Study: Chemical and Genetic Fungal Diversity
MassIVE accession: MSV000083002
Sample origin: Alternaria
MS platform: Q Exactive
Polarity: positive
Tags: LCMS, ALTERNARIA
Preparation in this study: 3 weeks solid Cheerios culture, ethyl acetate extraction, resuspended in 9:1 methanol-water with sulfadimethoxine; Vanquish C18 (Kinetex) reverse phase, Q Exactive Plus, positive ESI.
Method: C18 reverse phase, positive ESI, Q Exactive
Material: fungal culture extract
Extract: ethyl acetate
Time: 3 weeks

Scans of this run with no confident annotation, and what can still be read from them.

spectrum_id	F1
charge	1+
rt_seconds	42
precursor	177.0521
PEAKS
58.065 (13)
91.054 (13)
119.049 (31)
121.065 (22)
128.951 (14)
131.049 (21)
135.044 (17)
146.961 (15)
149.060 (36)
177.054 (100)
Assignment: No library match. No formula scored well. By mass alone: 121.065 C8H9O+, 91.054 C7H7+, 58.065 C3H8N+. Commonly read as 91.054 (benzyl or tropylium), though other structures fit.

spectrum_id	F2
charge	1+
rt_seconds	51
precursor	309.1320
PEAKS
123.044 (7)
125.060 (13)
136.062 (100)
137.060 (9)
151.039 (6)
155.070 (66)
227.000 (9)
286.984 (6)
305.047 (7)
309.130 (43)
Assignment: The ion at 155.070 would be the monomer if this is a proton-bound dimer. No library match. No formula scored well. By mass alone: 155.070 C8H11O3+, 137.060 C8H9O2+, 136.062 C5H6N5+, 125.060 C7H9O2+, 123.044 C7H7O2+. Commonly read as 136.062 (protonated adenine), though other structures fit.

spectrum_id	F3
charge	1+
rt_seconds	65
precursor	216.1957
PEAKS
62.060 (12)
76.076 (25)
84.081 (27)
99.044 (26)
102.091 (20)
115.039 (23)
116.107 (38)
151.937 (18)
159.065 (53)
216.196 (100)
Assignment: Tentative composition C12H26NO2+. The call may need more than this one scan.
Annotated peaks: m/z 62.060 C2H8NO+ (C10H18O lost); m/z 76.076 C3H10NO+ (C9H16O lost); m/z 84.081 C5H10N+ (C7H16O2 lost); m/z 99.044 C5H7O2+ (C7H19N lost); m/z 102.091 C5H12NO+ (C7H14O lost); m/z 116.107 C6H14NO+ (C6H12O lost); m/z 216.196 precursor

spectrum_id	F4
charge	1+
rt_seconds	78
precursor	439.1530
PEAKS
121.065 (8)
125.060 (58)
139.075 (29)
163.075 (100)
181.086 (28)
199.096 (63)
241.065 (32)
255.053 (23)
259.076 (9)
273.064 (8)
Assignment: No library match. Formula candidates: C20H27N2O7S+, score 0.32. By mass alone: 125.060 C7H9O2+, 121.065 C8H9O+.

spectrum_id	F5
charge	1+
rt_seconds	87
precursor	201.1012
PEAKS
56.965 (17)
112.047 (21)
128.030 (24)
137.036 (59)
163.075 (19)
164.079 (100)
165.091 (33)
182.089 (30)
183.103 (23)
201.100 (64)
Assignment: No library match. No formula scored well.

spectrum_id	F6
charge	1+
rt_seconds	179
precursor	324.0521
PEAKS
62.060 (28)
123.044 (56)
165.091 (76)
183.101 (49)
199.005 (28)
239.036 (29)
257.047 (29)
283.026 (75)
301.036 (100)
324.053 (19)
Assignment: Reads as iron adduct ion (FeC13H18NO5+).

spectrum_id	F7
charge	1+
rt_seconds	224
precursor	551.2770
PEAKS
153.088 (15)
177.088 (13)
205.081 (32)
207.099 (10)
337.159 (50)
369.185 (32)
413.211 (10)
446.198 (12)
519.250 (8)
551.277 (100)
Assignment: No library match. No formula scored well. Precursor loses CH4O to 519.250.

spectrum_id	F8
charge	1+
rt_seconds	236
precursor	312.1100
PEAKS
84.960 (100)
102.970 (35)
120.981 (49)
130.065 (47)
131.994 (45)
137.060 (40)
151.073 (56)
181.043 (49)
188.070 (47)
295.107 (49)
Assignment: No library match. No formula scored well. By mass alone: 137.060 C8H9O2+, 130.065 C9H8N+. Commonly read as 130.065 (indole methylene), though other structures fit.

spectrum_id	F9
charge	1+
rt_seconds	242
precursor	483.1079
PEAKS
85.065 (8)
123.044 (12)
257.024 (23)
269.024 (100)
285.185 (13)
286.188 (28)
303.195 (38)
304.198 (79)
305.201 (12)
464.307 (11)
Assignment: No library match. No formula scored well. By mass alone: 123.044 C7H7O2+, 85.065 C5H9O+.

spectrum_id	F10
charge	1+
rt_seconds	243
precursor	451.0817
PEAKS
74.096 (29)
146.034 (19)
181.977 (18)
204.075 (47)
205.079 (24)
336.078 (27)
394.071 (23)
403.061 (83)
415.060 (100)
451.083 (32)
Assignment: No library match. No formula scored well. Precursor loses 2 H2O to 415.060. By mass alone: 74.096 C4H12N+.

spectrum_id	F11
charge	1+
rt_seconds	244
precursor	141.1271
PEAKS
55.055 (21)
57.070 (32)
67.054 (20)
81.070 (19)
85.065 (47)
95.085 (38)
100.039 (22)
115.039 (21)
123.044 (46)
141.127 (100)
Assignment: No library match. No formula scored well. Precursor loses C2H6O to 95.085, C4H8 to 85.065. By mass alone: 95.085 C7H11+, 85.065 C5H9O+, 81.070 C6H9+, 67.054 C5H7+, 57.070 C4H9+, 55.055 C4H7+.

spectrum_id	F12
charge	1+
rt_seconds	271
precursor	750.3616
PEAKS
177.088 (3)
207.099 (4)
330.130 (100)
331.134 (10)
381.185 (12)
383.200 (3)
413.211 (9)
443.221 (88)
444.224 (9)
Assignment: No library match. Formula candidates: C43H53NNaO9+, score 0.09.

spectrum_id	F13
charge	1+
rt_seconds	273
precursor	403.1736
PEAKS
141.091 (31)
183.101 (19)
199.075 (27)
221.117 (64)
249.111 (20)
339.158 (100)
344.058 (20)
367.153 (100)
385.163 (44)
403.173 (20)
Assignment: Tentative composition C22H27O7+.
Annotated peaks: m/z 141.091 C8H13O2+; m/z 183.101 C10H15O3+; m/z 199.075 C13H11O2+; m/z 221.117 C13H17O3+ (C9H10O4 lost); m/z 249.111 C14H17O4+ (C8H10O3 lost); m/z 339.158 C21H23O4+ (CH2O2 + H2O lost); m/z 367.153 C22H23O5+ (2 H2O lost); m/z 385.163 C22H25O6+ (H2O lost); m/z 403.173 precursor

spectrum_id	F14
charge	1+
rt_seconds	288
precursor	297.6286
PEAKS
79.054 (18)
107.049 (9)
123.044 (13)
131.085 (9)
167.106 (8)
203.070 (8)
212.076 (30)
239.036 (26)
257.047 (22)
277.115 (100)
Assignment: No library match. No formula scored well. By mass alone: 79.054 C6H7+.

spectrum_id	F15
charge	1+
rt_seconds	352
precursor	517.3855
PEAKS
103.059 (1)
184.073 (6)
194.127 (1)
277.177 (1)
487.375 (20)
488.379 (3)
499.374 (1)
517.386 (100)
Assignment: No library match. Formula candidates: C30H54NaO5+, score 0.27. Precursor loses CH2O to 487.375.

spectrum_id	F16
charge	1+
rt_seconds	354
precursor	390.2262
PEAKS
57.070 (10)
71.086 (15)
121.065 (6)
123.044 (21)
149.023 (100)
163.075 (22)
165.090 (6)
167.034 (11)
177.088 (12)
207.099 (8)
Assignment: Likely formula C22H28O5 ([M+NH4]+, ion C22H32NO5+).
Annotated peaks: m/z 57.070 C4H9+; m/z 71.086 C5H11+; m/z 121.065 C8H9O+; m/z 123.044 C7H7O2+; m/z 149.023 C8H5O3+; m/z 163.075 C10H11O2+; m/z 165.090 C10H13O2+; m/z 167.034 C8H7O4+

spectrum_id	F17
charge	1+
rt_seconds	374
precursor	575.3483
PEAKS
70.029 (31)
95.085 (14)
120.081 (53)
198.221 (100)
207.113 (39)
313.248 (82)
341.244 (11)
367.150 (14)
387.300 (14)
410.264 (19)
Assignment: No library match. No formula scored well. By mass alone: 120.081 C8H10N+, 95.085 C7H11+, 70.029 C3H4NO+. Commonly read as 120.081 (phenylalanine immonium), though other structures fit.

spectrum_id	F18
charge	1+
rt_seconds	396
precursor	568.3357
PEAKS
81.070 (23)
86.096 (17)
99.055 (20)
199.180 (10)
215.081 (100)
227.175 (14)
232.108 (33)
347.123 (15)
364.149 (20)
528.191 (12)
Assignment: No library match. No formula scored well. By mass alone: 99.055 C4H7N2O+, 86.096 C5H12N+, 81.070 C6H9+. Commonly read as 86.096 (leucine or isoleucine immonium), though other structures fit.

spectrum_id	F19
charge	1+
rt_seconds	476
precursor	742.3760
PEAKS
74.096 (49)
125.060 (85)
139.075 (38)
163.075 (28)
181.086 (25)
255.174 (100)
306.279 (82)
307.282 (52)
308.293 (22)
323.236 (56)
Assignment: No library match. No formula scored well. By mass alone: 139.075 C8H11O2+, 125.060 C7H9O2+, 74.096 C4H12N+.
